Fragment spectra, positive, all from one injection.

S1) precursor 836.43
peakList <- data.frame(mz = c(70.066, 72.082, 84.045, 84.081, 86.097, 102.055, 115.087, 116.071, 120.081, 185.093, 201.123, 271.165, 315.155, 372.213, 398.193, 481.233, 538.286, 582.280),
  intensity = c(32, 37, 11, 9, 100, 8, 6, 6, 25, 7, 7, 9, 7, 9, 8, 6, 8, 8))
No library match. No confident formula. By mass alone: 116.071 C5H10NO2+, 115.087 C5H11N2O+, 102.055 C4H8NO2+, 86.097 C5H12N+, 84.081 C5H10N+, 84.045 C4H6NO+, 72.082 C4H10N+, 70.066 C4H8N+. Commonly read as 86.097 (leucine or isoleucine immonium), 70.066 (proline immonium), though other structures fit. RT 8.1 min.

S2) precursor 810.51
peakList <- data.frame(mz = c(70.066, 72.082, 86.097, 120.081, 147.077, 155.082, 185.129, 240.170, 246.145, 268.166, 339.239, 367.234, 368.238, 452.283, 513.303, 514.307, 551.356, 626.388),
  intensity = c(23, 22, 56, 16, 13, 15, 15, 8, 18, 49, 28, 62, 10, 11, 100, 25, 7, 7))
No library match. No confident formula. By mass alone: 147.077 C5H11N2O3+, 86.097 C5H12N+, 72.082 C4H10N+, 70.066 C4H8N+. Commonly read as 86.097 (leucine or isoleucine immonium), 70.066 (proline immonium), though other structures fit. RT 8.0 min.

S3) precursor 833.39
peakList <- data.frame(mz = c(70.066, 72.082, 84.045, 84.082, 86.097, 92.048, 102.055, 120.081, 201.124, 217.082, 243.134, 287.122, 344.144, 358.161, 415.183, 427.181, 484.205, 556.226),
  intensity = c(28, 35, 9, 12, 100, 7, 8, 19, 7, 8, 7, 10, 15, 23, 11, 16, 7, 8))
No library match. No confident formula. By mass alone: 102.055 C4H8NO2+, 86.097 C5H12N+, 84.082 C5H10N+, 84.045 C4H6NO+, 72.082 C4H10N+, 70.066 C4H8N+. Commonly read as 86.097 (leucine or isoleucine immonium), 70.066 (proline immonium), though other structures fit. RT 8.0 min.

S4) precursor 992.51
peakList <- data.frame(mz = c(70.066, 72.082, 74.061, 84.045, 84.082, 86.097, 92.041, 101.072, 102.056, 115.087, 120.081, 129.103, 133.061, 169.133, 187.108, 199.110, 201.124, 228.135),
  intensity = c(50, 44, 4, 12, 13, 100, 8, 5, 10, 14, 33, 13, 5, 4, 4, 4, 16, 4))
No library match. No confident formula. By mass alone: 129.103 C6H13N2O+, 115.087 C5H11N2O+, 102.056 C4H8NO2+, 86.097 C5H12N+, 84.082 C5H10N+, 84.045 C4H6NO+, 72.082 C4H10N+, 70.066 C4H8N+. Commonly read as 86.097 (leucine or isoleucine immonium), 70.066 (proline immonium), though other structures fit. RT 7.9 min.

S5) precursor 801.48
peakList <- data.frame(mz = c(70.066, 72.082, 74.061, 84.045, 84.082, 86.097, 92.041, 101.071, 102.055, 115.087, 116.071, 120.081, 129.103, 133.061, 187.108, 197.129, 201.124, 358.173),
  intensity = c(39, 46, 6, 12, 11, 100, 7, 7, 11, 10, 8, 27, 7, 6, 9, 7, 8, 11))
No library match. No confident formula. By mass alone: 129.103 C6H13N2O+, 116.071 C5H10NO2+, 115.087 C5H11N2O+, 102.055 C4H8NO2+, 101.071 C4H9N2O+, 86.097 C5H12N+, 84.082 C5H10N+, 84.045 C4H6NO+, 74.061 C3H8NO+, 72.082 C4H10N+, 70.066 C4H8N+. Commonly read as 86.097 (leucine or isoleucine immonium), 70.066 (proline immonium), though other structures fit. RT 7.9 min.

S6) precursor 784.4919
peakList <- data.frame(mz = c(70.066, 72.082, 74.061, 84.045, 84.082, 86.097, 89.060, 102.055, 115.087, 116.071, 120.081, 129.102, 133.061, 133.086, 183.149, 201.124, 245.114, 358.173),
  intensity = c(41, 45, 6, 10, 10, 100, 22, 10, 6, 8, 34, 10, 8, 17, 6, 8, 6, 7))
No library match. No confident formula. By mass alone: 133.086 C6H13O3+, 129.102 C6H13N2O+, 116.071 C5H10NO2+, 115.087 C5H11N2O+, 102.055 C4H8NO2+, 89.060 C4H9O2+, 86.097 C5H12N+, 84.082 C5H10N+, 84.045 C4H6NO+, 74.061 C3H8NO+, 72.082 C4H10N+, 70.066 C4H8N+. Commonly read as 133.086 (polyethylene glycol unit), 89.060 (polyethylene glycol unit), 86.097 (leucine or isoleucine immonium), though other structures fit. RT 8.1 min.

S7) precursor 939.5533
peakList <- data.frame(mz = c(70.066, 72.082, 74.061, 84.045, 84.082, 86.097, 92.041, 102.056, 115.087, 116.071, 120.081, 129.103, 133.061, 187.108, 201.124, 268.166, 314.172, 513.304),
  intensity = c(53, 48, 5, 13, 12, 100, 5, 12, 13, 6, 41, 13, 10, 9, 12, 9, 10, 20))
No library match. No confident formula. By mass alone: 129.103 C6H13N2O+, 116.071 C5H10NO2+, 115.087 C5H11N2O+, 102.056 C4H8NO2+, 86.097 C5H12N+, 84.082 C5H10N+, 84.045 C4H6NO+, 72.082 C4H10N+, 70.066 C4H8N+. Commonly read as 86.097 (leucine or isoleucine immonium), 70.066 (proline immonium), though other structures fit. RT 8.1 min.

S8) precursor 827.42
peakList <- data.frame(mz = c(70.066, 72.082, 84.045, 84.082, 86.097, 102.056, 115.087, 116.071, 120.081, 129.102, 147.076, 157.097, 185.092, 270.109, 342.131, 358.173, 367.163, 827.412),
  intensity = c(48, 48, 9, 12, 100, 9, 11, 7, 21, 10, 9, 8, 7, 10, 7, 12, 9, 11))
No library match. No confident formula. By mass alone: 147.076 C5H11N2O3+, 129.102 C6H13N2O+, 116.071 C5H10NO2+, 115.087 C5H11N2O+, 102.056 C4H8NO2+, 86.097 C5H12N+, 84.082 C5H10N+, 84.045 C4H6NO+, 72.082 C4H10N+, 70.066 C4H8N+. Commonly read as 86.097 (leucine or isoleucine immonium), 70.066 (proline immonium), though other structures fit. RT 7.7 min.

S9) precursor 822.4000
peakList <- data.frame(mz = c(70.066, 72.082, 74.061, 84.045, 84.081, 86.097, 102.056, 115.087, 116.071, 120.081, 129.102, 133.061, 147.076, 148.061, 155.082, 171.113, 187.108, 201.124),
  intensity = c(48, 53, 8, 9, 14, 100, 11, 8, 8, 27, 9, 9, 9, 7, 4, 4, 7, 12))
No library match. No confident formula. By mass alone: 147.076 C5H11N2O3+, 116.071 C5H10NO2+, 115.087 C5H11N2O+, 102.056 C4H8NO2+, 86.097 C5H12N+, 84.081 C5H10N+, 84.045 C4H6NO+, 74.061 C3H8NO+, 72.082 C4H10N+, 70.066 C4H8N+. Commonly read as 86.097 (leucine or isoleucine immonium), 70.066 (proline immonium), though other structures fit. RT 7.7 min.

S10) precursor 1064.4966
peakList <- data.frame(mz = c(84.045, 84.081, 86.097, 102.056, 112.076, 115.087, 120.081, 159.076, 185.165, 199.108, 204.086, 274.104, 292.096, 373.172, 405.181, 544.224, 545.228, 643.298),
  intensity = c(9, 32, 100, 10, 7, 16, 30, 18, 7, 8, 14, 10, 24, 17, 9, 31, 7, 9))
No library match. No confident formula. By mass alone: 159.076 C6H11N2O3+, 115.087 C5H11N2O+, 112.076 C6H10NO+, 102.056 C4H8NO2+, 86.097 C5H12N+, 84.081 C5H10N+, 84.045 C4H6NO+. Commonly read as 86.097 (leucine or isoleucine immonium), 84.081 (lysine or pipecolate immonium), though other structures fit. RT 7.7 min.

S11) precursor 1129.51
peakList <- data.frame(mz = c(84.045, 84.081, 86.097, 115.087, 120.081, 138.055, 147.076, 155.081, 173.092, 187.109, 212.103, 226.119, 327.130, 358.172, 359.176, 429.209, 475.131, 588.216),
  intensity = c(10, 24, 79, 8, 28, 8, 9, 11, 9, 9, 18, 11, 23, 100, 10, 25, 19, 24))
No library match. No confident formula. By mass alone: 173.092 C7H13N2O3+, 147.076 C5H11N2O3+, 138.055 C7H8NO2+, 115.087 C5H11N2O+, 86.097 C5H12N+, 84.081 C5H10N+, 84.045 C4H6NO+. Commonly read as 86.097 (leucine or isoleucine immonium), 84.081 (lysine or pipecolate immonium), though other structures fit. RT 7.7 min.

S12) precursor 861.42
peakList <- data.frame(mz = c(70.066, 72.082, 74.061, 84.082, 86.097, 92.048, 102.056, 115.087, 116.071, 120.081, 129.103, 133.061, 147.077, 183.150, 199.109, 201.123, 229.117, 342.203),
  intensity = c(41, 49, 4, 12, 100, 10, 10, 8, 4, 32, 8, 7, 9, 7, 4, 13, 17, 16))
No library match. No confident formula. By mass alone: 147.077 C5H11N2O3+, 129.103 C6H13N2O+, 115.087 C5H11N2O+, 102.056 C4H8NO2+, 86.097 C5H12N+, 84.082 C5H10N+, 72.082 C4H10N+, 70.066 C4H8N+. Commonly read as 86.097 (leucine or isoleucine immonium), 70.066 (proline immonium), though other structures fit. RT 7.8 min.

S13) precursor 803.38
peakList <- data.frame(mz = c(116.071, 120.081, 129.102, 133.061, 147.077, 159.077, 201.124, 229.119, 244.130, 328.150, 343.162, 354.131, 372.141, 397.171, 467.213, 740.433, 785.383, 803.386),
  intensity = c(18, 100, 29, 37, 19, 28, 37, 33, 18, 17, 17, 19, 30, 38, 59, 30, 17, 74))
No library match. No confident formula. By mass alone: 159.077 C6H11N2O3+, 147.077 C5H11N2O3+, 116.071 C5H10NO2+. RT 8.0 min.

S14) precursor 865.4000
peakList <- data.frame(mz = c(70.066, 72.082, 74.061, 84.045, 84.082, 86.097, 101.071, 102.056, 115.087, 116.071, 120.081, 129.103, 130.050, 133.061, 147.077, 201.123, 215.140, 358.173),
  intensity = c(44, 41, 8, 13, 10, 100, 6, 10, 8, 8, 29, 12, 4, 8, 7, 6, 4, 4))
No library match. No confident formula. By mass alone: 147.077 C5H11N2O3+, 129.103 C6H13N2O+, 116.071 C5H10NO2+, 115.087 C5H11N2O+, 102.056 C4H8NO2+, 101.071 C4H9N2O+, 86.097 C5H12N+, 84.082 C5H10N+, 84.045 C4H6NO+, 74.061 C3H8NO+, 72.082 C4H10N+, 70.066 C4H8N+. Commonly read as 86.097 (leucine or isoleucine immonium), 70.066 (proline immonium), though other structures fit. RT 8.0 min.

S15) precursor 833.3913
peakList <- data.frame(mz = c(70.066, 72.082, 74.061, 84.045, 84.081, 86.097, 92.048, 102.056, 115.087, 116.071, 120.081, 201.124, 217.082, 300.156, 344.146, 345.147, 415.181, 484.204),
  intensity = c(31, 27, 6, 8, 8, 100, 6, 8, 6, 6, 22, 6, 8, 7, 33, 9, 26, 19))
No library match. No confident formula. By mass alone: 116.071 C5H10NO2+, 115.087 C5H11N2O+, 102.056 C4H8NO2+, 86.097 C5H12N+, 84.081 C5H10N+, 84.045 C4H6NO+, 74.061 C3H8NO+, 72.082 C4H10N+, 70.066 C4H8N+. Commonly read as 86.097 (leucine or isoleucine immonium), 70.066 (proline immonium), though other structures fit. RT 8.1 min.

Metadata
Species: Nostoc punctiforme
MS platform: Q Exactive
Preparation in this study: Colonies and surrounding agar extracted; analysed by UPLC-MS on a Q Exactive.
Sample: genotype: wild type; strain: ATCC 29133 (PCC 73102)
Study: Nostoc punctiforme ATCC 29133
MassIVE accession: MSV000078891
